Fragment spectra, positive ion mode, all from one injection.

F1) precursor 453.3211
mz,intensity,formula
289.2515,100,
95.0854,44,C7H11+
389.3409,44,
81.0702,43,C6H9+
131.0849,40,C10H11+
109.1010,36,C8H13+
271.2424,36,C20H31+
135.1173,32,C10H15+
107.0858,28,C8H11+
69.0339,28,C4H5O+
121.1019,27,C9H13+
93.0696,27,C7H9+
80.9479,25,
81.0338,22,C5H5O+
123.1167,22,C9H15+
83.0852,22,C6H11+
105.0694,21,C8H9+
67.0544,21,C5H7+
Identity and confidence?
Ion formula C26H45O6+; adduct and structure open. Retention 968 s. Energy setting: 32.

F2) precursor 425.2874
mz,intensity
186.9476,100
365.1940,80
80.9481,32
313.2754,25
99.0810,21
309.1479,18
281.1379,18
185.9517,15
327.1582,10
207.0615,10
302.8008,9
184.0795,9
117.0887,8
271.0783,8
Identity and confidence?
Ion formula C22H42NaO6+; adduct and structure open. This ion alone may not settle the call. The spectrum may be mixed. Retention 969 s. Energy setting: 32.

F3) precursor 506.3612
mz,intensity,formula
506.3611,100,precursor
104.1071,66,C5H14NO+
184.0736,33,C5H15NO4P+
86.0965,32,C5H12N+
125.0001,25,C2H6O4P+
181.0262,16,C5H10O5P+
240.0999,11,C8H19NO5P+
60.0810,5,C3H10N+
Which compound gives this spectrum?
Tentatively the lipid LPC O-18:2 (C26H52NO6P, [M+H]+). Retention 969 s. Energy setting: 32.

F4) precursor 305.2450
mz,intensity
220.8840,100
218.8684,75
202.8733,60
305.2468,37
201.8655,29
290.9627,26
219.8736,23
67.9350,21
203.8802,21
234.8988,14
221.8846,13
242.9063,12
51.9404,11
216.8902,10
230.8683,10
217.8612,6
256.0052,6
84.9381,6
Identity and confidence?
Ion formula C18H34NaO2+; adduct and structure open. This ion alone may not settle the call. Some main peaks are unassigned, so the spectrum may be mixed. The spectrum may be mixed. Retention 969 s. Energy setting: 32.

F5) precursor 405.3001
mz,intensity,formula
405.3005,100,precursor
313.2638,38,
81.0699,16,C6H9+
95.0854,15,C7H11+
145.1007,15,C11H13+
159.1169,14,C12H15+
133.1014,12,C10H13+
131.0854,12,C10H11+
119.0856,11,C9H11+
121.1015,11,C9H13+
147.1163,10,C11H15+
295.2440,10,
201.1644,10,C15H21+
93.0698,9,C7H9+
161.1330,9,C12H17+
187.1483,9,C14H19+
135.1172,9,C10H15+
215.1801,9,C16H23+
Annotation?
Ion formula C25H41O4+; adduct and structure open. Retention 969 s. Energy setting: 32.

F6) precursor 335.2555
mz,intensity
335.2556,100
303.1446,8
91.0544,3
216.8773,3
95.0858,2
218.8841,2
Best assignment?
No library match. No confident formula. Fragments with one fitting formula: 95.0858 C7H11+, 91.0544 C7H7+. The spectrum may be mixed. Retention 970 s. Energy setting: 32.

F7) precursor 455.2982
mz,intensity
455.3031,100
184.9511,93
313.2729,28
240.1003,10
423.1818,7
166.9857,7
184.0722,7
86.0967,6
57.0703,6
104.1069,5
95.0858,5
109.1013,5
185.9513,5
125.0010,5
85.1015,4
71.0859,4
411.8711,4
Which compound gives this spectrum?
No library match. No confident formula. Fragments with one fitting formula: 109.1013 C8H13+, 104.1069 C5H14NO+, 95.0858 C7H11+, 86.0967 C5H12N+, 57.0703 C4H9+. Retention 970 s. Energy setting: 32.

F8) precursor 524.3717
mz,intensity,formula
184.0736,100,C5H15NO4P+
313.2740,82,C19H37O3+
405.2142,56,
57.0702,53,C4H9+
95.0857,44,C7H11+
71.0857,42,C5H11+
239.2370,35,C16H31O+
85.1012,32,C6H13+
109.1013,26,C8H13+
387.2045,26,
479.2524,25,
81.0701,25,C6H9+
104.1071,25,C5H14NO+
241.0226,21,
461.2417,21,
83.0855,20,C6H11+
403.2129,20,
240.1299,20,
Best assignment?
Ion formula C26H55NO7P+; adduct and structure open. This scan alone may not settle the call. The spectrum may be mixed. Retention 970 s. Energy setting: 32.

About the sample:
Organism: Homo sapiens
Mass spectrometer: Thermo Q Exactive HF-X Orbitrap
Preparation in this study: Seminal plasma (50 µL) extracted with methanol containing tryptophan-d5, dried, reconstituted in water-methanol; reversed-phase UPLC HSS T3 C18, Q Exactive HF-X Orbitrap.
Run details: material: NIST SRM 1950 blood plasma; run type: standard; chromatography: Reversed phase; Acquity UPLC HSS T3 C18 (100 x 2.1mm, 1.8um)
Project: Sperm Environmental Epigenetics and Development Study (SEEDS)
